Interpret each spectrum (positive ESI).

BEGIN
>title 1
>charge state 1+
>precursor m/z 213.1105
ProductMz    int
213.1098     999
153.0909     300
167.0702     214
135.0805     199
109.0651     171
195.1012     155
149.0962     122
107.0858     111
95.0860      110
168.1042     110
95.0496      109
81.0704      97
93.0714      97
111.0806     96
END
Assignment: Neutral losses: H2O to 195.1012. By mass alone: 149.0962 C10H13O+, 135.0805 C9H11O+, 111.0806 C7H11O+, 109.0651 C7H9O+, 107.0858 C8H11+. No formula scored well. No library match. RT = 99 s

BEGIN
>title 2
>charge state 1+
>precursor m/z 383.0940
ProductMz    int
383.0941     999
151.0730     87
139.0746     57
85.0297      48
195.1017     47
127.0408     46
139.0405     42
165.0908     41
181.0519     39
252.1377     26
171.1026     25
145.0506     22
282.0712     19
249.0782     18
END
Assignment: By mass alone: 145.0506 C7H5N4+. No formula scored well. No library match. RT = 98 s

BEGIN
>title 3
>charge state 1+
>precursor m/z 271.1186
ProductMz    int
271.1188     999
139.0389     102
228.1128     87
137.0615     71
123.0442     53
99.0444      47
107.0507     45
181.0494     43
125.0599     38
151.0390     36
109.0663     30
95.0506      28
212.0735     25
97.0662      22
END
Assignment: Neutral losses: HNCO to 228.1128, C6H10O4 to 125.0599, C6H10O5 to 109.0663. By mass alone: 139.0389 C7H7O3+, 125.0599 C7H9O2+, 123.0442 C7H7O2+, 99.0444 C5H7O2+. No formula scored well. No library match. RT = 97 s

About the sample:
Study organism: Bike
Acquired on: Q Exactive
Preparation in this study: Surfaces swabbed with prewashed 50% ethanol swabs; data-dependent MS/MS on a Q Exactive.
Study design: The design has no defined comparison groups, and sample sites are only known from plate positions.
Run details: extract: 50% ethanol swab; material: swab of bike, helmet or lock surface; setting: bike and helmet surfaces
Project: Wide MS Course Human Habitat Group 1
